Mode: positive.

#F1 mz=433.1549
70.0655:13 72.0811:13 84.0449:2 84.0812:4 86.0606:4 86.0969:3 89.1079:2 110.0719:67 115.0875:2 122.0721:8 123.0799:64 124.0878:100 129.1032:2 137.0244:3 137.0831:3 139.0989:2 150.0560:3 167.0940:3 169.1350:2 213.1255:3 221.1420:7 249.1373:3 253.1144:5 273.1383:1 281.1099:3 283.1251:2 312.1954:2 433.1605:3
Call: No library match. No confident formula. Fragments with one fitting formula: 72.0811 C4H10N+, 70.0655 C4H8N+. Eluted at 2.3 min.

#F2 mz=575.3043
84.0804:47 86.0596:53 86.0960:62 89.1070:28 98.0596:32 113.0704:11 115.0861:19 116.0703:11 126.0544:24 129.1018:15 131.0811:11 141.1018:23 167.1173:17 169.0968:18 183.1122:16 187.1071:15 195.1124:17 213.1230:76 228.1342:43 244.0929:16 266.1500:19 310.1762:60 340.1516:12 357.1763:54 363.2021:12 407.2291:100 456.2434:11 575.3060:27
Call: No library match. Tentative formulas, best first: C24H43N6O10+ (100% of fragment height). Fragments with one fitting formula: 131.0811 C5H11N2O2+, 116.0703 C5H10NO2+, 115.0861 C5H11N2O+, 113.0704 C5H9N2O+, 89.1070 C4H13N2+, 86.0960 C5H12N+, 86.0596 C4H8NO+, 84.0804 C5H10N+. Commonly read as 86.0960 (leucine or isoleucine immonium), 84.0804 (lysine or pipecolate immonium), though other structures fit. Eluted at 2.3 min.

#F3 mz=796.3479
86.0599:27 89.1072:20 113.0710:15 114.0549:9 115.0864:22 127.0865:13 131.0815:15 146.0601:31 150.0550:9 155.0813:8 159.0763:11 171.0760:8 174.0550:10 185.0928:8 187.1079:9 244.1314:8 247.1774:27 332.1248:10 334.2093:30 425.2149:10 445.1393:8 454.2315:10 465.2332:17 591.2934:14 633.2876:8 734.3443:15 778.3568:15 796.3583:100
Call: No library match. No confident formula. Fragments with one fitting formula: 171.0760 C7H11N2O3+, 159.0763 C6H11N2O3+, 131.0815 C5H11N2O2+, 127.0865 C6H11N2O+, 115.0864 C5H11N2O+, 114.0549 C5H8NO2+, 113.0710 C5H9N2O+, 89.1072 C4H13N2+, 86.0599 C4H8NO+. Eluted at 2.3 min.

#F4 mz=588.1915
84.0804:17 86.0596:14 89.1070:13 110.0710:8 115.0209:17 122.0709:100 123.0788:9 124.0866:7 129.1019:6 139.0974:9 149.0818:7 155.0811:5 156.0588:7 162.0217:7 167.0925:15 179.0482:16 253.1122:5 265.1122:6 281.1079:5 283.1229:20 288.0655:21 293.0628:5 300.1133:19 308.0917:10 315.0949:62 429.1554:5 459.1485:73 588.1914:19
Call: Ion C22H34N7O8S2+, likely [M+H]+ of C22H33N7O8S2; structure open. (p = 0.85). Eluted at 2.3 min.
Possible structures for C22H33N7O8S2 [M+H]+ (probability): CC(=C(CCO)SSCC(NC(=O)CCC(N)C(=O)O)C(=O)NCC(=O)O)N(C=O)Cc1cnc(C)nc1N (in silico): 15%; something else: 85%
Assigned peaks: 84.0804 C5H10N+; 86.0596 C4H8NO+; 89.1070 C4H13N2+; 110.0710 C5H8N3+; 115.0209 C5H7OS+; 122.0709 C6H8N3+; 124.0866 C6H10N3+; 129.1019 C6H13N2O+; 139.0974 C6H11N4+; 155.0811 C7H11N2O2+; 156.0588 C6H10N3S+; 162.0217 C5H8NO3S+; 167.0925 C7H11N4O+; 179.0482 C5H11N2O3S+; 253.1122 C11H17N4OS+; 265.1122 C12H17N4OS+; 429.1554 C16H25N6O6S+; 459.1485 C17H27N6O5S2+; 588.1914 C22H34N7O8S2+ (precursor)

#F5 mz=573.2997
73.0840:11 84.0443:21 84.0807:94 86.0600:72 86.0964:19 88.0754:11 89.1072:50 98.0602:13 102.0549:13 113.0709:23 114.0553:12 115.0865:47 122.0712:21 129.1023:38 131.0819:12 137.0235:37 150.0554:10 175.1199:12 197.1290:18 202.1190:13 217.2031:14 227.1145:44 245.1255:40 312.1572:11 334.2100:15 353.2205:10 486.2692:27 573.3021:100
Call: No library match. No confident formula. Fragments with one fitting formula: 131.0819 C5H11N2O2+, 129.1023 C6H13N2O+, 122.0712 C6H8N3+, 115.0865 C5H11N2O+, 114.0553 C5H8NO2+, 113.0709 C5H9N2O+, 102.0549 C4H8NO2+, 98.0602 C5H8NO+, 89.1072 C4H13N2+, 88.0754 C4H10NO+, 86.0964 C5H12N+, 86.0600 C4H8NO+, 84.0807 C5H10N+, 84.0443 C4H6NO+. Commonly read as 86.0964 (leucine or isoleucine immonium), 84.0807 (lysine or pipecolate immonium), 84.0443 (glutamate or glutamine fragment), though other structures fit. Eluted at 2.3 min.

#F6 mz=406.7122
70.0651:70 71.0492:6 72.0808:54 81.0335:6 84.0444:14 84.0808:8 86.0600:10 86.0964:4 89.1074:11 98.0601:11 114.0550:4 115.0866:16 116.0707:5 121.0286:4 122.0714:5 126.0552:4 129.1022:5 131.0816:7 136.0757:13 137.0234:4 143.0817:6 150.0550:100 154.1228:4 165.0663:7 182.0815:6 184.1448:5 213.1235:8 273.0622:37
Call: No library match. No confident formula. Fragments with one fitting formula: 143.0817 C6H11N2O2+, 136.0757 C8H10NO+, 131.0816 C5H11N2O2+, 129.1022 C6H13N2O+, 122.0714 C6H8N3+, 115.0866 C5H11N2O+, 98.0601 C5H8NO+, 89.1074 C4H13N2+, 86.0600 C4H8NO+, 84.0808 C5H10N+, 84.0444 C4H6NO+, 81.0335 C5H5O+, 72.0808 C4H10N+, 71.0492 C4H7O+, 70.0651 C4H8N+. Commonly read as 70.0651 (proline immonium), though other structures fit. Eluted at 2.3 min.

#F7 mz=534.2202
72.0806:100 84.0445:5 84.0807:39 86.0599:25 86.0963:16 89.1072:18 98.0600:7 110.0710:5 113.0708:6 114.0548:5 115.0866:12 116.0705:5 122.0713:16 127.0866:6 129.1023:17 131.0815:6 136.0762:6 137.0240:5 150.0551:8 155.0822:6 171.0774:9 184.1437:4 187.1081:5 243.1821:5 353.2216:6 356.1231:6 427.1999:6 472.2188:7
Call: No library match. Tentative formulas, best first: C24H32N5O9+ (92% of fragment height). Fragments with one fitting formula: 136.0762 C8H10NO+, 131.0815 C5H11N2O2+, 129.1023 C6H13N2O+, 127.0866 C6H11N2O+, 122.0713 C6H8N3+, 116.0705 C5H10NO2+, 115.0866 C5H11N2O+, 114.0548 C5H8NO2+, 113.0708 C5H9N2O+, 98.0600 C5H8NO+, 89.1072 C4H13N2+, 86.0963 C5H12N+, 86.0599 C4H8NO+, 84.0807 C5H10N+, 84.0445 C4H6NO+, 72.0806 C4H10N+. Commonly read as 86.0963 (leucine or isoleucine immonium), 84.0807 (lysine or pipecolate immonium), though other structures fit. Eluted at 2.3 min.

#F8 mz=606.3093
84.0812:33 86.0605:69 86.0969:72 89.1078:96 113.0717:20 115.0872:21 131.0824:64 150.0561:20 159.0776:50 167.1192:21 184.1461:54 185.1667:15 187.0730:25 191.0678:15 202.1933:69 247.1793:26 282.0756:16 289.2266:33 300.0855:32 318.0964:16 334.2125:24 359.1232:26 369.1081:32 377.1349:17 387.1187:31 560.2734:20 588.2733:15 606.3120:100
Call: Tentative composition C24H44N7O11+. (p = 0.57). Eluted at 2.3 min.
Possible structures for C24H43N7O11 [M+H]+ (probability): Malleobactin F, CC(C)CC(NC(=O)C(CO)NC(=O)C(NC(=O)C(CCCN(O)C=O)NC=O)C(O)C(=O)O)C(=O)NCCCCN: 20%; something else: 80%
Assigned peaks: 84.0812 C5H10N+; 86.0605 C4H8NO+; 86.0969 C5H12N+; 89.1078 C4H13N2+; 113.0717 C5H9N2O+; 115.0872 C5H11N2O+; 131.0824 C5H11N2O2+; 187.0730 C8H7N6+; 191.0678 C7H7N6O+; 247.1793 C13H21N5+•; 282.0756 C16H12NO4+; 289.2266 C18H29N2O+; 334.2125 C18H28N3O3+; 588.2733 C24H40N6O11+•; 606.3120 C24H44N7O11+ (precursor)

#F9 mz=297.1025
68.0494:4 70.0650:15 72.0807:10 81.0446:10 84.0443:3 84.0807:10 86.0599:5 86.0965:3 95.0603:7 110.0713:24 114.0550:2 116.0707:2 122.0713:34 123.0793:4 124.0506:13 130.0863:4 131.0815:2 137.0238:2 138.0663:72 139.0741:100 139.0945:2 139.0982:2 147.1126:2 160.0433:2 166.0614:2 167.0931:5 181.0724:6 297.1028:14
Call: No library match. Tentative formulas, best first: C12H17N4O3S+ (100% of fragment height). The first would be C12H16N4O3S as [M+H]+. Under C12H17N4O3S+: fragments: 181.0724 C7H9N4O2+, 167.0931 C7H11N4O+, 138.0663 C6H8N3O+, 130.0863 C6H12NO2+, 124.0506 C5H6N3O+, 122.0713 C6H8N3+, 110.0713 C5H8N3+, 95.0603 C5H7N2+, 86.0599 C4H8NO+, 84.0807 C5H10N+, 81.0446 C4H5N2+, 72.0807 C4H10N+, 70.0650 C4H8N+. Eluted at 2.3 min.

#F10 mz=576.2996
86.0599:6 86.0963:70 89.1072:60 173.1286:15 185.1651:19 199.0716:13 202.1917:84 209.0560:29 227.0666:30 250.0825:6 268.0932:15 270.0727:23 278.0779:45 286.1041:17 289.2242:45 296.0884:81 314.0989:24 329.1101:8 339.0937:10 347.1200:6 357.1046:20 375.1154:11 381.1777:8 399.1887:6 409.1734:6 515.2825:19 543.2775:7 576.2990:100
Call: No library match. No confident formula. Fragments with one fitting formula: 173.1286 C8H17N2O2+, 89.1072 C4H13N2+, 86.0963 C5H12N+, 86.0599 C4H8NO+. Commonly read as 86.0963 (leucine or isoleucine immonium), though other structures fit. Eluted at 2.3 min.

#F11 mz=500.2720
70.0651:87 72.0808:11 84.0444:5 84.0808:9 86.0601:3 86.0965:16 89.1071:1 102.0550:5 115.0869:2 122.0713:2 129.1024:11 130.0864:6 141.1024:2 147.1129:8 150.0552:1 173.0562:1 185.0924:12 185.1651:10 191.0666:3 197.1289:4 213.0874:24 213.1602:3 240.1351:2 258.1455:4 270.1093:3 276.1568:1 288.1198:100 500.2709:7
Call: Tentative composition C22H38N5O8+. This scan alone may not settle the call. (p = 0.69). Eluted at 2.4 min.
Possible structures for C22H37N5O8 [M+H]+ (probability): CC(C)C(N)C(=O)NC(C(=O)NCC(=O)N1CCCC1C(=O)NC(CCC(=O)O)C(=O)O)C(C)C (in silico): 10%; something else: 90%
Assigned peaks: 70.0651 C4H8N+; 72.0808 C4H10N+; 84.0444 C4H6NO+; 84.0808 C5H10N+; 86.0965 C5H12N+; 102.0550 C4H8NO2+; 129.1024 C6H13N2O+; 130.0864 C6H12NO2+; 147.1129 C6H15N2O2+; 185.0924 C8H13N2O3+; 185.1651 C10H21N2O+; 197.1289 C10H17N2O2+; 213.0874 C9H13N2O4+; 258.1455 C11H20N3O4+; 288.1198 C11H18N3O6+; 500.2709 C22H38N5O8+ (precursor)

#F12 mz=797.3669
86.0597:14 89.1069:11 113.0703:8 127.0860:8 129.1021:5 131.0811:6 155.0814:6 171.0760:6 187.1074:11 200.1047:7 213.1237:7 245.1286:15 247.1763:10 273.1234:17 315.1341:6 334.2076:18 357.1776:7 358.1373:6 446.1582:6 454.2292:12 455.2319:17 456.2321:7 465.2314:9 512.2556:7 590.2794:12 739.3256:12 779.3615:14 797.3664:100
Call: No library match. No confident formula. Fragments with one fitting formula: 171.0760 C7H11N2O3+, 155.0814 C7H11N2O2+, 131.0811 C5H11N2O2+, 129.1021 C6H13N2O+, 89.1069 C4H13N2+, 86.0597 C4H8NO+. Eluted at 2.4 min.

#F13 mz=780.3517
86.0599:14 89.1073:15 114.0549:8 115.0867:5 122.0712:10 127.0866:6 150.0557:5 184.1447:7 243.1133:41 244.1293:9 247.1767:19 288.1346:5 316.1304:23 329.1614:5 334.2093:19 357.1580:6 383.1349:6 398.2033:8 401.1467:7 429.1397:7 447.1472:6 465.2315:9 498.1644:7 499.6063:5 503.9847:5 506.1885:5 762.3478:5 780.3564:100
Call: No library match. No confident formula. Fragments with one fitting formula: 127.0866 C6H11N2O+, 122.0712 C6H8N3+, 115.0867 C5H11N2O+, 114.0549 C5H8NO2+, 89.1073 C4H13N2+, 86.0599 C4H8NO+. Eluted at 2.4 min.

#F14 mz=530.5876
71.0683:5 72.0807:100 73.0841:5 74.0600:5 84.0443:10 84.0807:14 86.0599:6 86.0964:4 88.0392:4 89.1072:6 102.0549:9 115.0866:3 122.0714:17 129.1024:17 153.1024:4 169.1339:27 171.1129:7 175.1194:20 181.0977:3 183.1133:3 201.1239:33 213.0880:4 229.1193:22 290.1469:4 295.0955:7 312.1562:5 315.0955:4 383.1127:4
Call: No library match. No confident formula. Fragments with one fitting formula: 171.1129 C8H15N2O2+, 169.1339 C9H17N2O+, 129.1024 C6H13N2O+, 122.0714 C6H8N3+, 102.0549 C4H8NO2+, 89.1072 C4H13N2+, 86.0599 C4H8NO+, 84.0807 C5H10N+, 84.0443 C4H6NO+, 72.0807 C4H10N+. Eluted at 2.4 min.

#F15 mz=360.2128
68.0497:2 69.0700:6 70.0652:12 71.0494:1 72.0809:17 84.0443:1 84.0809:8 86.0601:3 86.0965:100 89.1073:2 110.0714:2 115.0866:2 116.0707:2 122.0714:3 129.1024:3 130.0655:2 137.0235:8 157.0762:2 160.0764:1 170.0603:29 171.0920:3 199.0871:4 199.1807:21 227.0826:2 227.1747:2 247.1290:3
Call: Ion C16H30N3O6+, likely [M+H]+ of C16H29N3O6; structure open. (p = 0.95). Eluted at 2.4 min.
Possible structures for C16H29N3O6 [M+H]+ (probability): Ile-Ile-Asp, CCC(C)C(N)C(=O)NC(C(=O)NC(CC(=O)O)C(=O)O)C(C)CC: 11%; Ile-Leu-Asp, CCC(C)C(N)C(=O)NC(CC(C)C)C(=O)NC(CC(=O)O)C(=O)O: 9%; Leu-Ile-Asp, CCC(C)C(NC(=O)C(N)CC(C)C)C(=O)NC(CC(=O)O)C(=O)O: 8%; Leu-Leu-Asp, CC(C)CC(N)C(=O)NC(CC(C)C)C(=O)NC(CC(=O)O)C(=O)O: 6%; something else: 66%
Assigned peaks: 69.0700 C5H9+; 70.0652 C4H8N+; 72.0809 C4H10N+; 84.0809 C5H10N+; 86.0965 C5H12N+; 137.0235 C7H5O3+; 170.0603 C11H8NO+; 199.1807 C11H23N2O+

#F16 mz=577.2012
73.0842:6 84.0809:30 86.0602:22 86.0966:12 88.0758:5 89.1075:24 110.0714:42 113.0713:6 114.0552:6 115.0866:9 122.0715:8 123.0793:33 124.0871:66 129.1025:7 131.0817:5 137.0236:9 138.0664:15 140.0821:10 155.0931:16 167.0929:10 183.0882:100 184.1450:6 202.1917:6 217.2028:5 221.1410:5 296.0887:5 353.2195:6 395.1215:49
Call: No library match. Tentative formulas, best first: C22H33N4O14+ (97% of fragment height). Fragments with one fitting formula: 167.0929 C7H11N4O+, 155.0931 C6H11N4O+, 140.0821 C6H10N3O+, 138.0664 C6H8N3O+, 129.1025 C6H13N2O+, 124.0871 C6H10N3+, 122.0715 C6H8N3+, 115.0866 C5H11N2O+, 114.0552 C5H8NO2+, 113.0713 C5H9N2O+, 110.0714 C5H8N3+, 89.1075 C4H13N2+, 88.0758 C4H10NO+, 86.0966 C5H12N+, 86.0602 C4H8NO+, 84.0809 C5H10N+. Commonly read as 110.0714 (histidine immonium), 84.0809 (lysine or pipecolate immonium), though other structures fit. Eluted at 2.4 min.

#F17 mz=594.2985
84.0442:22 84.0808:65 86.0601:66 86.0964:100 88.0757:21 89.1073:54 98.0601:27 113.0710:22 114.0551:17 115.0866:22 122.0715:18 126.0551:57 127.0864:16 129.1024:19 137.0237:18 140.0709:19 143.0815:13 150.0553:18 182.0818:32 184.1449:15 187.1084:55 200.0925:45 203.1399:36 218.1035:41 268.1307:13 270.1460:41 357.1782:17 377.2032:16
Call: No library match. No confident formula. Fragments with one fitting formula: 143.0815 C6H11N2O2+, 140.0709 C7H10NO2+, 129.1024 C6H13N2O+, 126.0551 C6H8NO2+, 122.0715 C6H8N3+, 115.0866 C5H11N2O+, 114.0551 C5H8NO2+, 113.0710 C5H9N2O+, 98.0601 C5H8NO+, 89.1073 C4H13N2+, 88.0757 C4H10NO+, 86.0964 C5H12N+, 86.0601 C4H8NO+, 84.0808 C5H10N+, 84.0442 C4H6NO+. Commonly read as 86.0964 (leucine or isoleucine immonium), 84.0808 (lysine or pipecolate immonium), 84.0442 (glutamate or glutamine fragment), though other structures fit. Eluted at 2.4 min.

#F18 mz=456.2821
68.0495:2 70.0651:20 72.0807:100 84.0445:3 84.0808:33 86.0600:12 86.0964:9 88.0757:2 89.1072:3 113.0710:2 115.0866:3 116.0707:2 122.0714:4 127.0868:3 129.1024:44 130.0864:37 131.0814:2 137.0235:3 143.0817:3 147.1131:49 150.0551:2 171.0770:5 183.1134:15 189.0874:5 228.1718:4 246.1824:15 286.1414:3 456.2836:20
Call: Ion C21H38N5O6+, likely [M+H]+ of C21H37N5O6; structure open. (p = 0.82). Eluted at 2.4 min.
Assigned peaks: 70.0651 C4H8N+; 72.0807 C4H10N+; 84.0808 C5H10N+; 86.0600 C4H8NO+; 86.0964 C5H12N+; 122.0714 C6H8N3+; 129.1024 C6H13N2O+; 130.0864 C6H12NO2+; 147.1131 C6H15N2O2+; 171.0770 C7H11N2O3+; 183.1134 C9H15N2O2+; 189.0874 C7H13N2O4+; 456.2836 C21H38N5O6+ (precursor)

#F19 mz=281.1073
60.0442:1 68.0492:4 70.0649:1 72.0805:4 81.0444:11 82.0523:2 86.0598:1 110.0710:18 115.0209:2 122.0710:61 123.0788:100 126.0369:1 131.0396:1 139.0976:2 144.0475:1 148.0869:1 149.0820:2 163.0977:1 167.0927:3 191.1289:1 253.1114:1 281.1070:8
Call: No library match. Tentative formulas, best first: C12H17N4O2S+ (100% of fragment height). The first would be C12H16N4O2S as [M+H]+. Under C12H17N4O2S+: assigned ions: 122.0710 C6H8N3+, 110.0710 C5H8N3+, 81.0444 C4H5N2+, 72.0805 C4H10N+. Eluted at 2.4 min.

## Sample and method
Organism or sample type: Burkholderia
MS platform: Orbitrap ID-X
Preparation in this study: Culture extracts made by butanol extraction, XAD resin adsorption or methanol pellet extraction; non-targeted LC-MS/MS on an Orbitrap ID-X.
Sample: method: Orbitrap ID-X LC-MS/MS; extract: XAD resin
Dataset: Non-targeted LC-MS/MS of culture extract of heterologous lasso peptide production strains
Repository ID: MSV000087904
